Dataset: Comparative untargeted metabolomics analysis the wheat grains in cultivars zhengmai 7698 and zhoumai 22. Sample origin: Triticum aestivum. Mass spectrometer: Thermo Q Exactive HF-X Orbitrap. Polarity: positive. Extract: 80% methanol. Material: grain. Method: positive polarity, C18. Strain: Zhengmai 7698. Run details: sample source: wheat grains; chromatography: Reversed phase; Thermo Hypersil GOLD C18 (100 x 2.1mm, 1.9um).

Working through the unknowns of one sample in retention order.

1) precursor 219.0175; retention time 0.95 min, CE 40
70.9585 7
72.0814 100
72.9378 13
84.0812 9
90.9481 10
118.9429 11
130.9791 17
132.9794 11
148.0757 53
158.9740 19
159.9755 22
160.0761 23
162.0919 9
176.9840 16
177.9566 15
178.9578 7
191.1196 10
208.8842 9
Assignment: Not annotated. The spectrum may be mixed.

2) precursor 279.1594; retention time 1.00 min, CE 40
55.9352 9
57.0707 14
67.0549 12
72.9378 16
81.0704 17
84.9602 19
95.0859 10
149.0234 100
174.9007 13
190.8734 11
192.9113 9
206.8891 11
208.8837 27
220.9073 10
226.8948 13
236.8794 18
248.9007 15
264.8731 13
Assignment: The ion is C16H23O4+. The spectrum may be mixed.

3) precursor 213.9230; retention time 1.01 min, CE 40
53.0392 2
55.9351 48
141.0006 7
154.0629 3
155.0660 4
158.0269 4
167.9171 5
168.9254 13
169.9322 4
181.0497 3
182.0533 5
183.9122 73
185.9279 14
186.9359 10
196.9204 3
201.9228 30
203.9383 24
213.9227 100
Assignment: Reads as inorganic or metal-containing ion.

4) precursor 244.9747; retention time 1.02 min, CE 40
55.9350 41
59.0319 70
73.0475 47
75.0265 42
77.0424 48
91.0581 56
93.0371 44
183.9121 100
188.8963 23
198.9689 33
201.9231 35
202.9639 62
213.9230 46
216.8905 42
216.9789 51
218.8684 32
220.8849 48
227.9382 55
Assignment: Reads as inorganic or metal-containing ion. The spectrum may be mixed.

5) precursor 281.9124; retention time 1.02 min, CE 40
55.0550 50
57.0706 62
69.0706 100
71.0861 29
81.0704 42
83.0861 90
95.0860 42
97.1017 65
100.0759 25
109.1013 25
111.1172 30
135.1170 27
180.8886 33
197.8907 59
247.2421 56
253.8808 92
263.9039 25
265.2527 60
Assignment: Mass differences fit C2H4 to 253.8808. Low-mass fragments fit 81.0704 C6H9+, 71.0861 C5H11+, 69.0706 C5H9+, 57.0706 C4H9+, 55.0550 C4H7+. The spectrum may be mixed.

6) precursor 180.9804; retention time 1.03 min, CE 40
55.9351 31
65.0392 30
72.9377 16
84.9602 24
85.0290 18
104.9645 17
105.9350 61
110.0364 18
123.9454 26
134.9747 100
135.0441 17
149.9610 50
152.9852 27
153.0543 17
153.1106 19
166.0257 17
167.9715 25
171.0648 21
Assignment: Reads as inorganic or metal-containing ion. The spectrum may be mixed.

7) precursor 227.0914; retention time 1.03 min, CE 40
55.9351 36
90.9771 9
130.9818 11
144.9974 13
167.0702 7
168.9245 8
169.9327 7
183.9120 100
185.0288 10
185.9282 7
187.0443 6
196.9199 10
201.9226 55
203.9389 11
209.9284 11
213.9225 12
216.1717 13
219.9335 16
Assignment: Ion formula probably C11H15O5+. Another ion of the same compound would help confirm this. Much of the strong signal is not assigned to this ion. The spectrum may be mixed.

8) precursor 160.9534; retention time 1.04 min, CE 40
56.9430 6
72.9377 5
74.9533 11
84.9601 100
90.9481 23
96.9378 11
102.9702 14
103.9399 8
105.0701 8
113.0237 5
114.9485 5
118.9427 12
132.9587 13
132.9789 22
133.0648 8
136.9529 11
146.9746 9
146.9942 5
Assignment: Reads as inorganic or metal-containing ion. The spectrum may be mixed.

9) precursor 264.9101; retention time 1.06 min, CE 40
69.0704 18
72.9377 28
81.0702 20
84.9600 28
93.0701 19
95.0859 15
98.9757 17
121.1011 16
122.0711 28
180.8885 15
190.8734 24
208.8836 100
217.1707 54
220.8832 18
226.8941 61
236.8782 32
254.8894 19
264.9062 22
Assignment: Mass differences fit C2H4 to 236.8782. The spectrum may be mixed.

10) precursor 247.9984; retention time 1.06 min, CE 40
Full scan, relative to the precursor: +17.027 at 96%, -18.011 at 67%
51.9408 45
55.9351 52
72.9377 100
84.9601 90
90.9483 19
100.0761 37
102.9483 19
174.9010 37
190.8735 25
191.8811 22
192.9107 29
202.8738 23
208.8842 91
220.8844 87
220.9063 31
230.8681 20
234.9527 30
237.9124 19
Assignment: Reads as inorganic or metal-containing ion.

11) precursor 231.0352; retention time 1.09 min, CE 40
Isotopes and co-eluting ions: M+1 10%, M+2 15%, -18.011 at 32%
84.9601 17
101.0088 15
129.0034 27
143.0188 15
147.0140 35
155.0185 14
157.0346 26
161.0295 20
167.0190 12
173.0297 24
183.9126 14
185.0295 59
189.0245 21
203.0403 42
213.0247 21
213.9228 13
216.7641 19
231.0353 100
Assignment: Mass differences fit CO to 203.0403, C2H2O to 189.0245, CH2O2 to 185.0295, C2H2O3 to 157.0346.

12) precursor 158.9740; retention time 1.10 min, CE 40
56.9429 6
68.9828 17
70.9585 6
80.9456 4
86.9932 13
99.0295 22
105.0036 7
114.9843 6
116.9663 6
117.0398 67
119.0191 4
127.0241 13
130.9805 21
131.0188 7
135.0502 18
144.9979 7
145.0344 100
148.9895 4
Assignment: Reads as inorganic or metal-containing ion. This scan alone may not settle the call. The spectrum may be mixed.

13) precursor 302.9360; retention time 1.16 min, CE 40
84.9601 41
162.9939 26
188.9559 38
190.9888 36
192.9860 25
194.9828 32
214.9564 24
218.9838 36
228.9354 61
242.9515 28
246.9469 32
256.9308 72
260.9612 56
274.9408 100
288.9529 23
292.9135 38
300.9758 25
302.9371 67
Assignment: Reads as inorganic or metal-containing ion. The spectrum may be mixed.

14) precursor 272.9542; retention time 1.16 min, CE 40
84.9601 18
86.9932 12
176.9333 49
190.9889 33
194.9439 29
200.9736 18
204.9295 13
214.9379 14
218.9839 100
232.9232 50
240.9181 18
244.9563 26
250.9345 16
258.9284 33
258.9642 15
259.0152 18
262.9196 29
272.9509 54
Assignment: Reads as inorganic or metal-containing ion. The spectrum may be mixed.

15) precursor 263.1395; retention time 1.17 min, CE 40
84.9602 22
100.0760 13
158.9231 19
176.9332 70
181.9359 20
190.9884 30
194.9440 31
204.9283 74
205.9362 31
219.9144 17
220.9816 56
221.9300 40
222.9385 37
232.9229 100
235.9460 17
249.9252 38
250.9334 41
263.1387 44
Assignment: Low-mass fragments fit 100.0760 C5H10NO+. The spectrum may be mixed.

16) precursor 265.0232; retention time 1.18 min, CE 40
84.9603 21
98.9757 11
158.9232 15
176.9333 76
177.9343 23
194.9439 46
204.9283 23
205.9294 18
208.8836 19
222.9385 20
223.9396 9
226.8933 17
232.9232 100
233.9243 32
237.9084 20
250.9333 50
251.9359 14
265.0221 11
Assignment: Reads as inorganic or metal-containing ion. The spectrum may be mixed.

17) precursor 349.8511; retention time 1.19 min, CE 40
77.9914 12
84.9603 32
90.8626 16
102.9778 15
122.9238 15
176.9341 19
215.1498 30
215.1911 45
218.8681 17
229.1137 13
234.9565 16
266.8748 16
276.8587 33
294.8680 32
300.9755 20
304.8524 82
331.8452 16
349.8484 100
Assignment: Reads as inorganic or metal-containing ion. The spectrum may be mixed.

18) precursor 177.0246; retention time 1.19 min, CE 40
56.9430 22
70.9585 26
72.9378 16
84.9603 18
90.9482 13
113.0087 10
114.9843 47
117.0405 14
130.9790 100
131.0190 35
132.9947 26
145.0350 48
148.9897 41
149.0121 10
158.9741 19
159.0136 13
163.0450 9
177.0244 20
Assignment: Mass differences fit CH2O2 to 131.0190. The spectrum may be mixed.

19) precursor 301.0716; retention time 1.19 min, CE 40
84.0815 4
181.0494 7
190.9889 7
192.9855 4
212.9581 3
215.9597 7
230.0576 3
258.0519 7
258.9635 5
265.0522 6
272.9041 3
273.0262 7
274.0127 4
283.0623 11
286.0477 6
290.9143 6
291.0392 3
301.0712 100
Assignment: Mass differences fit H2O to 283.0623, 2 H2O to 265.0522. Low-mass fragments fit 84.0815 C5H10N+. Often a marker: 84.0815 (lysine or pipecolate immonium); isomers are possible. The spectrum may be mixed.

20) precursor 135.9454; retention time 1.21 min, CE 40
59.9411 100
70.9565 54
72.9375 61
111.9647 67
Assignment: Reads as inorganic or metal-containing ion. The spectrum may be mixed.

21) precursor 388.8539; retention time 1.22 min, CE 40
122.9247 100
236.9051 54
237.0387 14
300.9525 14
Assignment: Reads as inorganic or metal-containing ion.

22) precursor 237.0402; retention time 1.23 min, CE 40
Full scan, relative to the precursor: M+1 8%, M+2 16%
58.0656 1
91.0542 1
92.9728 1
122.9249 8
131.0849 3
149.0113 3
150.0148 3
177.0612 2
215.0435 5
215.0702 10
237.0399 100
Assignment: Low-mass fragments fit 91.0542 C7H7+, 58.0656 C3H8N+.

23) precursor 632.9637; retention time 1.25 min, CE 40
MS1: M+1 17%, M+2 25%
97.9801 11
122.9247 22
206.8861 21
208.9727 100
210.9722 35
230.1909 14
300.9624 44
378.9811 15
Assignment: Reads as inorganic or metal-containing ion.

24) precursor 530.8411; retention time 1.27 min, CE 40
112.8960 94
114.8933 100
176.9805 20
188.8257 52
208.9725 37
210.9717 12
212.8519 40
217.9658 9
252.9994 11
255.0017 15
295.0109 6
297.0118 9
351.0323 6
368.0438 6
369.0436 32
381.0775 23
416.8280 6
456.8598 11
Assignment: Reads as inorganic or metal-containing ion. The spectrum may be mixed.

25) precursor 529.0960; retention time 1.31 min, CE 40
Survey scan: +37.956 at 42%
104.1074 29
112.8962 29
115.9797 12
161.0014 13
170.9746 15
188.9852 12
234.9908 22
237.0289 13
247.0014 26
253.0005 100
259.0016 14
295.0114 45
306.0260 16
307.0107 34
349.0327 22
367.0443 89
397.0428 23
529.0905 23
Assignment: Mass differences fit C6H10O5 to 367.0443, C6H12O6 to 349.0327. Low-mass fragments fit 104.1074 C5H14NO+. Often a marker: 104.1074 (choline); isomers are possible.
